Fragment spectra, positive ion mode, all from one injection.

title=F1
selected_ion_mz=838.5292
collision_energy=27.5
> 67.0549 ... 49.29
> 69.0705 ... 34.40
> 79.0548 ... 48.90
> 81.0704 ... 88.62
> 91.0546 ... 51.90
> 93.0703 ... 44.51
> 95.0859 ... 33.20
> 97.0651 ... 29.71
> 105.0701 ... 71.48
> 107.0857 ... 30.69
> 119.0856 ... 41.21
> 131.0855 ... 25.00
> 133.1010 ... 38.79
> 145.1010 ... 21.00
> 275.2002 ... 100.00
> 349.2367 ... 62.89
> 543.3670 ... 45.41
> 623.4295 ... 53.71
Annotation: Tentative composition C45H76NO13+. Confidence 0.51.
Annotated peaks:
543.3670 C33H51O6+
275.2002 C18H27O2+
145.1010 C11H13+
133.1010 C10H13+
131.0855 C10H11+
119.0856 C9H11+
107.0857 C8H11+
105.0701 C8H9+
97.0651 C6H9O+
95.0859 C7H11+
93.0703 C7H9+
91.0546 C7H7+
81.0704 C6H9+
79.0548 C6H7+
69.0705 C5H9+
67.0549 C5H7+

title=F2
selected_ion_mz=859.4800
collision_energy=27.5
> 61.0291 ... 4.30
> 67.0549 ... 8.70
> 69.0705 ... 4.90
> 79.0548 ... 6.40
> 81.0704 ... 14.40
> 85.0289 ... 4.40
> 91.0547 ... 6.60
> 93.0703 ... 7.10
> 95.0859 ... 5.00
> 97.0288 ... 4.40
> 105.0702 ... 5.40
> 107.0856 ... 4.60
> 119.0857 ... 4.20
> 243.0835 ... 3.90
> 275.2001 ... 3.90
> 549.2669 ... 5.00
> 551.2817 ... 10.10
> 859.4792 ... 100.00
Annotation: Tentative composition C45H72NaO14+. Confidence 0.65.
Annotated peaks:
859.4792 C45H72NaO14+ (precursor)
551.2817 C27H44NaO10+
549.2669 C27H42NaO10+
275.2001 C18H27O2+
243.0835 C9H16NaO6+
119.0857 C9H11+
107.0856 C8H11+
105.0702 C8H9+
97.0288 C5H5O2+
95.0859 C7H11+
93.0703 C7H9+
91.0547 C7H7+
85.0289 C4H5O2+
81.0704 C6H9+
79.0548 C6H7+
69.0705 C5H9+
67.0549 C5H7+
61.0291 C2H5O2+

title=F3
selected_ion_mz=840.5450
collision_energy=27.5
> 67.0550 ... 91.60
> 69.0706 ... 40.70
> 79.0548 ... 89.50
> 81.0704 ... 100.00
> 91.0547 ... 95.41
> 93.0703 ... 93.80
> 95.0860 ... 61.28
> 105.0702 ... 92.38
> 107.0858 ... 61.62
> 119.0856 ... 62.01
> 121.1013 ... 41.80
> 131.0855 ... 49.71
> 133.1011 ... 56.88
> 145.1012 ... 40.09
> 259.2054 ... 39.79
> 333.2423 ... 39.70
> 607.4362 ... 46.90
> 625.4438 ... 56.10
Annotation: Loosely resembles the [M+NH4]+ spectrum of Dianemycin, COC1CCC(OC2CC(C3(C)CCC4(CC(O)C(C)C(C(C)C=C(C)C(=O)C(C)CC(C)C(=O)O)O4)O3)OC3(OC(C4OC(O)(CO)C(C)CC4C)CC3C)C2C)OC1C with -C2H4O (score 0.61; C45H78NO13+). Small ions: 145.1012 C11H13+, 133.1011 C10H13+, 131.0855 C10H11+, 121.1013 C9H13+, 119.0856 C9H11+, 107.0858 C8H11+, 105.0702 C8H9+, 95.0860 C7H11+, 93.0703 C7H9+, 91.0547 C7H7+, 81.0704 C6H9+, 79.0548 C6H7+.

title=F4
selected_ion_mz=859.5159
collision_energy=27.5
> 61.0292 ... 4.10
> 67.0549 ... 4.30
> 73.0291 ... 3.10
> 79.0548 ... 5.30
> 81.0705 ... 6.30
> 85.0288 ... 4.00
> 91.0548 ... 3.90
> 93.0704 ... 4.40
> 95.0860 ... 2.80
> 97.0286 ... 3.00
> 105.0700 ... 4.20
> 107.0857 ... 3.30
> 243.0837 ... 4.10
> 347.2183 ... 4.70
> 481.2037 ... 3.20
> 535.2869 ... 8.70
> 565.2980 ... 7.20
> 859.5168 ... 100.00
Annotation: Small ions: 107.0857 C8H11+, 105.0700 C8H9+, 97.0286 C5H5O2+, 95.0860 C7H11+, 93.0704 C7H9+, 91.0548 C7H7+, 85.0288 C4H5O2+, 81.0705 C6H9+, 79.0548 C6H7+.

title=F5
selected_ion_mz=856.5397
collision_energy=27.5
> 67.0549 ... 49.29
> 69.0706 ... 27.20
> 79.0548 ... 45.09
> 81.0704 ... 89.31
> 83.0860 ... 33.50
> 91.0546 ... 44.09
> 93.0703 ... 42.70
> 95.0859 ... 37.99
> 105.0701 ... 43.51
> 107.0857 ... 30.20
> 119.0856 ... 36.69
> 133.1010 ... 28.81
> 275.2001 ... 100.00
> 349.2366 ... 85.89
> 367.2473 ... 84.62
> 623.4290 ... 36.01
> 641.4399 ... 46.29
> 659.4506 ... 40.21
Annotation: Small ions: 133.1010 C10H13+, 119.0856 C9H11+, 107.0857 C8H11+, 105.0701 C8H9+, 95.0859 C7H11+, 93.0703 C7H9+, 91.0546 C7H7+, 83.0860 C6H11+, 81.0704 C6H9+, 79.0548 C6H7+.

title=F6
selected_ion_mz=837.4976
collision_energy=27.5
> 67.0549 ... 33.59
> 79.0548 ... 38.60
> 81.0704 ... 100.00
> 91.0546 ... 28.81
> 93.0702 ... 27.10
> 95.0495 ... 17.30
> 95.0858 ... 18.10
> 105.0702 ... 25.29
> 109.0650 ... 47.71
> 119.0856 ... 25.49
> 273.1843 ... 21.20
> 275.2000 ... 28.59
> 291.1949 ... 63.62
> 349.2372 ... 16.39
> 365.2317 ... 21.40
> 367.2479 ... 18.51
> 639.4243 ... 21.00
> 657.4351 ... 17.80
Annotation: Tentative composition C45H73O14+. Confidence 0.88.
Annotated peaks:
657.4351 C39H61O8+
367.2479 C21H35O5+
365.2317 C21H33O5+
349.2372 C21H33O4+
275.2000 C18H27O2+
273.1843 C18H25O2+
119.0856 C9H11+
109.0650 C7H9O+
105.0702 C8H9+
95.0858 C7H11+
95.0495 C6H7O+
93.0702 C7H9+
91.0546 C7H7+
81.0704 C6H9+
79.0548 C6H7+
67.0549 C5H7+

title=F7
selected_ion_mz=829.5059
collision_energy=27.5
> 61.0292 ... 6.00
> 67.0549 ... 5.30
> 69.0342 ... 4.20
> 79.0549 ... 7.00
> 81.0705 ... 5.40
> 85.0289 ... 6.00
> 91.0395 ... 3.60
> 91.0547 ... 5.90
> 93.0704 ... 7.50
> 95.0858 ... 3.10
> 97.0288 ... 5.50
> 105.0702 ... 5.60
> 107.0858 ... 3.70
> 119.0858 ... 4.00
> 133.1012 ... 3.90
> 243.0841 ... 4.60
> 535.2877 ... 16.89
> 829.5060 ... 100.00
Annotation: Small ions: 133.1012 C10H13+, 119.0858 C9H11+, 107.0858 C8H11+, 105.0702 C8H9+, 97.0288 C5H5O2+, 95.0858 C7H11+, 93.0704 C7H9+, 91.0547 C7H7+, 91.0395 C3H7O3+, 85.0289 C4H5O2+, 81.0705 C6H9+.

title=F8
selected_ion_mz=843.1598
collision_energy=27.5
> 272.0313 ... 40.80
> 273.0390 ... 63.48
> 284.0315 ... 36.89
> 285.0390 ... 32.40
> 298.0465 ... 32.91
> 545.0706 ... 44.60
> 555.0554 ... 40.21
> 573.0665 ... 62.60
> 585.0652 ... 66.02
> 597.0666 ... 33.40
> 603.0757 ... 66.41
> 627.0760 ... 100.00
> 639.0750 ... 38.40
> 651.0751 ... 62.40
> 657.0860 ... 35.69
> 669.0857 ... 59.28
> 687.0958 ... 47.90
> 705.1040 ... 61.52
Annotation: Likely formula C38H34O22 ([M+H]+, ion C38H35O22+).

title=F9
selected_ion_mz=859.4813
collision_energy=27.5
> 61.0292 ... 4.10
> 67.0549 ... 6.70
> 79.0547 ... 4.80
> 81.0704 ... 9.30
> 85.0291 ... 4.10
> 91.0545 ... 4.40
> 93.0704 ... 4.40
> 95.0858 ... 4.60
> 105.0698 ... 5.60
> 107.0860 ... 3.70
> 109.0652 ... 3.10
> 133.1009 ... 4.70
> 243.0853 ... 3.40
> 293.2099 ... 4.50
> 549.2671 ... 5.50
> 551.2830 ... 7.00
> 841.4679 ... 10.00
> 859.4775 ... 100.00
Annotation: Small ions: 133.1009 C10H13+, 109.0652 C7H9O+, 107.0860 C8H11+, 105.0698 C8H9+, 95.0858 C7H11+, 93.0704 C7H9+, 91.0545 C7H7+, 81.0704 C6H9+, 79.0547 C6H7+.

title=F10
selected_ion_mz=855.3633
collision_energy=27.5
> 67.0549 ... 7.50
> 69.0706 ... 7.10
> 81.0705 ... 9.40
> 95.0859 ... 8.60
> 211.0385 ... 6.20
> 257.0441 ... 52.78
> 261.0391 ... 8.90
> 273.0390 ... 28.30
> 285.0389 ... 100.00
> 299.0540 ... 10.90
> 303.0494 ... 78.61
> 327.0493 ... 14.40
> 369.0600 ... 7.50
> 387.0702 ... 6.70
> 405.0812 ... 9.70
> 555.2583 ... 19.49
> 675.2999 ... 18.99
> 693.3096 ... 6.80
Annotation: Small ions: 95.0859 C7H11+, 81.0705 C6H9+.

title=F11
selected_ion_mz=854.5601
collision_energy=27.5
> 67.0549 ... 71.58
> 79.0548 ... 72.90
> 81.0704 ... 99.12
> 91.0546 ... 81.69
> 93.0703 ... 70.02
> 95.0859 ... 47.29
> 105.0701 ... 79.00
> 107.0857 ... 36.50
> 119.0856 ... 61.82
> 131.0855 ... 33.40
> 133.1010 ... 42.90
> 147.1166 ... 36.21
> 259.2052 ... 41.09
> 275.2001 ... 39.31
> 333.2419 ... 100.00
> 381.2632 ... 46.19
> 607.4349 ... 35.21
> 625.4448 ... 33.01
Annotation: Small ions: 147.1166 C11H15+, 133.1010 C10H13+, 131.0855 C10H11+, 119.0856 C9H11+, 107.0857 C8H11+, 105.0701 C8H9+, 95.0859 C7H11+, 93.0703 C7H9+, 91.0546 C7H7+, 81.0704 C6H9+, 79.0548 C6H7+.

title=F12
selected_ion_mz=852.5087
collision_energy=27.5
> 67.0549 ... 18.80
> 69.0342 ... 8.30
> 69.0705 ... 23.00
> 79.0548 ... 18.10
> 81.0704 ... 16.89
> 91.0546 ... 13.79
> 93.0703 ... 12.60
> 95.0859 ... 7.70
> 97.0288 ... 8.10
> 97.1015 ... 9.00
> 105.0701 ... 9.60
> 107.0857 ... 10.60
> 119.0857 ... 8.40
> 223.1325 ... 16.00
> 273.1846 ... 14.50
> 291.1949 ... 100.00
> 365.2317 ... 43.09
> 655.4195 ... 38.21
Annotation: Likely formula C45H70O14 ([M+NH4]+, ion C45H74NO14+). Confidence 0.92.
Annotated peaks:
655.4195 C39H59O8+
365.2317 C21H33O5+
273.1846 C18H25O2+
223.1325 C13H19O3+
119.0857 C9H11+
107.0857 C8H11+
105.0701 C8H9+
97.1015 C7H13+
97.0288 C5H5O2+
95.0859 C7H11+
93.0703 C7H9+
91.0546 C7H7+
81.0704 C6H9+
79.0548 C6H7+
69.0705 C5H9+
69.0342 C4H5O+
67.0549 C5H7+

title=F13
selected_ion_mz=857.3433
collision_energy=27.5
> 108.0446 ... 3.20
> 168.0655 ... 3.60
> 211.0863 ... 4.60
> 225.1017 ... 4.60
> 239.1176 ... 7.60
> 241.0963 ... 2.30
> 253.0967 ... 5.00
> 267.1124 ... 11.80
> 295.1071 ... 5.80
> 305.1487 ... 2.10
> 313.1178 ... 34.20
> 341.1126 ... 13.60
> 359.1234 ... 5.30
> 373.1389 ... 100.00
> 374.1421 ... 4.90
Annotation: Tentative composition C41H53N4O16+. Confidence 0.67.
Annotated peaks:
373.1389 C19H21N2O6+
359.1234 C18H19N2O6+
341.1126 C18H17N2O5+
313.1178 C17H17N2O4+
295.1071 C17H15N2O3+
267.1124 C16H15N2O2+
253.0967 C15H13N2O2+
239.1176 C15H15N2O+
225.1017 C14H13N2O+
211.0863 C13H11N2O+

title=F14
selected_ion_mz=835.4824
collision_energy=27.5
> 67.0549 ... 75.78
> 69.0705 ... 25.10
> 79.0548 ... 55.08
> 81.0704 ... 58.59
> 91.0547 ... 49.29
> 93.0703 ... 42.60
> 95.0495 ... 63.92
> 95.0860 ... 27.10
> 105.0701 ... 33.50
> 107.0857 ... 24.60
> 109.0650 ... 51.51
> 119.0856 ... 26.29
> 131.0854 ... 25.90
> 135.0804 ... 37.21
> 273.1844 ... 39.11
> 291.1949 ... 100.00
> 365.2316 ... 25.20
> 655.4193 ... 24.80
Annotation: Losses from the precursor: C6H12O6 to 655.4193. Small ions: 135.0804 C9H11O+, 131.0854 C10H11+, 119.0856 C9H11+, 109.0650 C7H9O+, 107.0857 C8H11+, 105.0701 C8H9+, 95.0860 C7H11+, 95.0495 C6H7O+, 93.0703 C7H9+, 91.0547 C7H7+, 81.0704 C6H9+, 79.0548 C6H7+.

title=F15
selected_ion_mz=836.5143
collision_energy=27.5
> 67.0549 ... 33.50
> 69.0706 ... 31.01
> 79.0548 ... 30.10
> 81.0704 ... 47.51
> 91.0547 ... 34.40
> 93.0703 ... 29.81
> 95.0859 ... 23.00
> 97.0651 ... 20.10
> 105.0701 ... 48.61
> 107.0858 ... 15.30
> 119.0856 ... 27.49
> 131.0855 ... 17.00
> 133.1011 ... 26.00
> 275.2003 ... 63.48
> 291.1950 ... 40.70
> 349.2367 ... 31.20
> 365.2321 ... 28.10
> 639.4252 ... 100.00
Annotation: Likely formula C45H70O13 ([M+NH4]+, ion C45H74NO13+). Confidence 0.87.
Annotated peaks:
639.4252 C39H59O7+
365.2321 C21H33O5+
349.2367 C21H33O4+
291.1950 C18H27O3+
275.2003 C18H27O2+
133.1011 C10H13+
131.0855 C10H11+
119.0856 C9H11+
107.0858 C8H11+
105.0701 C8H9+
97.0651 C6H9O+
95.0859 C7H11+
93.0703 C7H9+
91.0547 C7H7+
81.0704 C6H9+
79.0548 C6H7+
69.0706 C5H9+
67.0549 C5H7+

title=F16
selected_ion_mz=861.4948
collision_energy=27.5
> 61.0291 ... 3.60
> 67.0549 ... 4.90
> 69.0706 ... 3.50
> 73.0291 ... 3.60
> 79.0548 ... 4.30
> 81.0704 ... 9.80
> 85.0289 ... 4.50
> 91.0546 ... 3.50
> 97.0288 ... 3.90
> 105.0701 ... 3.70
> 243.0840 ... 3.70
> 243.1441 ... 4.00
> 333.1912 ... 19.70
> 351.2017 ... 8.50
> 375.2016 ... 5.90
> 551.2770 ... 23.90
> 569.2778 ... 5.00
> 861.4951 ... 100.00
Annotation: Small ions: 105.0701 C8H9+, 97.0288 C5H5O2+, 91.0546 C7H7+, 85.0289 C4H5O2+, 81.0704 C6H9+, 79.0548 C6H7+.

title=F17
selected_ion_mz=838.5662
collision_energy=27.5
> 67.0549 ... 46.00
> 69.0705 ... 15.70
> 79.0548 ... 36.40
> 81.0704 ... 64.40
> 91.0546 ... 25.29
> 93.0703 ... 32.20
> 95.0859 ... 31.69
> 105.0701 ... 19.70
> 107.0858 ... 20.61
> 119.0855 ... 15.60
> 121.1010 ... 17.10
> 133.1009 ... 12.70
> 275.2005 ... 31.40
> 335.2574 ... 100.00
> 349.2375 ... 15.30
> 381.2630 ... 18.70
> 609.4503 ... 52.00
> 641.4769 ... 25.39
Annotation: Small ions: 133.1009 C10H13+, 121.1010 C9H13+, 119.0855 C9H11+, 107.0858 C8H11+, 105.0701 C8H9+, 95.0859 C7H11+, 93.0703 C7H9+, 91.0546 C7H7+, 81.0704 C6H9+, 79.0548 C6H7+.

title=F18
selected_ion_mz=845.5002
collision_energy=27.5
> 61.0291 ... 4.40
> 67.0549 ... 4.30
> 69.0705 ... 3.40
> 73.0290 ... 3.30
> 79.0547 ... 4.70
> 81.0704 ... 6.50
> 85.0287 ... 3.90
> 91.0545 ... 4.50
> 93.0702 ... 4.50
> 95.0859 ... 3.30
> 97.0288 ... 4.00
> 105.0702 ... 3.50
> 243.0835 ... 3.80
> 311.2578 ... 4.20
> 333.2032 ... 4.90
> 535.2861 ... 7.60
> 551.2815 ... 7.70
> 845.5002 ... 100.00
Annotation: Small ions: 105.0702 C8H9+, 97.0288 C5H5O2+, 95.0859 C7H11+, 93.0702 C7H9+, 91.0545 C7H7+, 85.0287 C4H5O2+, 81.0704 C6H9+, 79.0547 C6H7+, 73.0290 C3H5O2+, 69.0705 C5H9+.

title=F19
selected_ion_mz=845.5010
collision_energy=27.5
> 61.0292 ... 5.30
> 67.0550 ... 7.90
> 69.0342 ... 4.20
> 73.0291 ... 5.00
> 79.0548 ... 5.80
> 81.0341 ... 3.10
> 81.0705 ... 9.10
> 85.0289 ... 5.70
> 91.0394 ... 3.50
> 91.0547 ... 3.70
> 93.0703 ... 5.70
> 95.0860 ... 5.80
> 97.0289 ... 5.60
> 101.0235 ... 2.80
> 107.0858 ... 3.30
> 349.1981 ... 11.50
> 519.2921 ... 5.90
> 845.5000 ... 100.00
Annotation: Small ions: 107.0858 C8H11+, 101.0235 C4H5O3+, 97.0289 C5H5O2+, 95.0860 C7H11+, 93.0703 C7H9+, 91.0547 C7H7+, 91.0394 C3H7O3+, 85.0289 C4H5O2+, 81.0705 C6H9+, 81.0341 C5H5O+, 79.0548 C6H7+.

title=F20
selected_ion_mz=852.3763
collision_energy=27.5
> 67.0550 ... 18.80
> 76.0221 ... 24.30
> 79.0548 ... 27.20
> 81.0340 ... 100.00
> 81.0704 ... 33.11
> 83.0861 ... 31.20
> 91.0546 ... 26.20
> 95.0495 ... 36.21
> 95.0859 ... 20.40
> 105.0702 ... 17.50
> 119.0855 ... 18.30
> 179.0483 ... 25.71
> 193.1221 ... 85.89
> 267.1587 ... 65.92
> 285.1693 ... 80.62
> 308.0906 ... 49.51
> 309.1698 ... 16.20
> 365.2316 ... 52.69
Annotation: Small ions: 119.0855 C9H11+, 105.0702 C8H9+, 95.0859 C7H11+, 95.0495 C6H7O+, 91.0546 C7H7+, 83.0861 C6H11+, 81.0704 C6H9+, 81.0340 C5H5O+, 79.0548 C6H7+.

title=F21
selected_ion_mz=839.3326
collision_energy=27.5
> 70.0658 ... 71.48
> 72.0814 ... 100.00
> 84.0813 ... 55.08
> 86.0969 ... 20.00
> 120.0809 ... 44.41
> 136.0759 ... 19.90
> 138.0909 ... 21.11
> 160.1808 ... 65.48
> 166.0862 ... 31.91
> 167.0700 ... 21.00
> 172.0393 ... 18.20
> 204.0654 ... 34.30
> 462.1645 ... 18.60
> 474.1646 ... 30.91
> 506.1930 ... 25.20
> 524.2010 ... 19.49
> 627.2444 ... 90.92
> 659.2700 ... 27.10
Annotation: Likely Ep-PxB-2, COC(=O)C1C(=O)c2c([nH]c(Cc3[nH]c(C=O)c(C)c3CCOC3OC(CO)C(O)C(O)C3O)c2C)C1c1[nH]c(C=C2NC(=O)C(C(O)CO)=C2C)c(C)c1CCC(=O)O or a close isomer (C41H50N4O15, [M+H]+). Class: Tetrapyrroles and derivatives. Confidence 0.75.
Annotated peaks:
524.2010 C24H32N2O11+•
506.1930 C27H28N3O7+
474.1646 C23H26N2O9+•
462.1645 C22H26N2O9+•
204.0654 C11H10NO3+
172.0393 C10H6NO2+
167.0700 C9H11O3+
166.0862 C9H12NO2+
160.1808 C8H22N3+
138.0909 C8H12NO+
136.0759 C8H10NO+
120.0809 C8H10N+
86.0969 C5H12N+
84.0813 C5H10N+
72.0814 C4H10N+
70.0658 C4H8N+
Candidates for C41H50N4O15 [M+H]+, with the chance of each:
Ep-PxB-2, COC(=O)C1C(=O)c2c([nH]c(Cc3[nH]c(C=O)c(C)c3CCOC3OC(CO)C(O)C(O)C3O)c2C)C1c1[nH]c(C=C2NC(=O)C(C(O)CO)=C2C)c(C)c1CCC(=O)O (0.43)
something else (0.57)

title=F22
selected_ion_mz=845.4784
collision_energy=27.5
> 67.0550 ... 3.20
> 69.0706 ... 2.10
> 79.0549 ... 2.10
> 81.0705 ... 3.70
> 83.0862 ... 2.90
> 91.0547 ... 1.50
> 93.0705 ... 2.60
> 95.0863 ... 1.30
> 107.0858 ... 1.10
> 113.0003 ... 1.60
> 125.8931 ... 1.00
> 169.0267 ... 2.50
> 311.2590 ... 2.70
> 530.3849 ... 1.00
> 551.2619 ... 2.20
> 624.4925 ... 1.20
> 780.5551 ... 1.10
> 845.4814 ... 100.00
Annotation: Small ions: 107.0858 C8H11+, 93.0705 C7H9+, 91.0547 C7H7+.

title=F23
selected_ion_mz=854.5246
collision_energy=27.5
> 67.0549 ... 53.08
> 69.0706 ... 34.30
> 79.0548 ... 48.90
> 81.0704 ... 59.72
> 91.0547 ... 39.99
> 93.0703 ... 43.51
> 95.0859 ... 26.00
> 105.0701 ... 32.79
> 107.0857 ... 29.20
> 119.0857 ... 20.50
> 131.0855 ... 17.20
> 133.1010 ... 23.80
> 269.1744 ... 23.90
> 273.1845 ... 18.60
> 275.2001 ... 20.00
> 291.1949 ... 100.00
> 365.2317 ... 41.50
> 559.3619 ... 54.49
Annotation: Small ions: 133.1010 C10H13+, 131.0855 C10H11+, 119.0857 C9H11+, 107.0857 C8H11+, 105.0701 C8H9+, 95.0859 C7H11+, 93.0703 C7H9+, 91.0547 C7H7+, 81.0704 C6H9+, 79.0548 C6H7+.

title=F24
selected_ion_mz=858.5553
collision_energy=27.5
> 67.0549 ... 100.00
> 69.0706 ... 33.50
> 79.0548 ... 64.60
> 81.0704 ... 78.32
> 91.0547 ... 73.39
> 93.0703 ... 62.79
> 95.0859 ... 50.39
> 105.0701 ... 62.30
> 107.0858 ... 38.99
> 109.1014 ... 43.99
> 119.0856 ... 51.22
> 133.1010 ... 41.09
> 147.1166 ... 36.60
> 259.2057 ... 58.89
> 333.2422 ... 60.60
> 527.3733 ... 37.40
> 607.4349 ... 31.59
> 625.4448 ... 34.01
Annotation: Tentative composition C45H80NO14+. Confidence 0.63.
Annotated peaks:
333.2422 C21H33O3+
259.2057 C18H27O+
147.1166 C11H15+
133.1010 C10H13+
119.0856 C9H11+
109.1014 C8H13+
107.0858 C8H11+
105.0701 C8H9+
95.0859 C7H11+
93.0703 C7H9+
91.0547 C7H7+
81.0704 C6H9+
79.0548 C6H7+
69.0706 C5H9+
67.0549 C5H7+

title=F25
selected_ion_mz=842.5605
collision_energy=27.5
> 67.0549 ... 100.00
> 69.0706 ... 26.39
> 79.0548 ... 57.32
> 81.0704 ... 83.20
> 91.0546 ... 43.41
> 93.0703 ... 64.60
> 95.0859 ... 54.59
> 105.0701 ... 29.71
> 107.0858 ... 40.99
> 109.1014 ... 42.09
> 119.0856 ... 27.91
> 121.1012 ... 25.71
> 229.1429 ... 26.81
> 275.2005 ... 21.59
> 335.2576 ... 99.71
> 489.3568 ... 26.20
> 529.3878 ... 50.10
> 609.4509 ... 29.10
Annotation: Small ions: 121.1012 C9H13+, 119.0856 C9H11+, 109.1014 C8H13+, 107.0858 C8H11+, 105.0701 C8H9+, 95.0859 C7H11+, 93.0703 C7H9+, 91.0546 C7H7+, 81.0704 C6H9+, 79.0548 C6H7+.

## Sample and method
Species named by the depositors: Bombax ceiba
Acquired on: Q Exactive
Study: Reference metabolome of Bombax ceiba, several tissues, redundant spectra removed
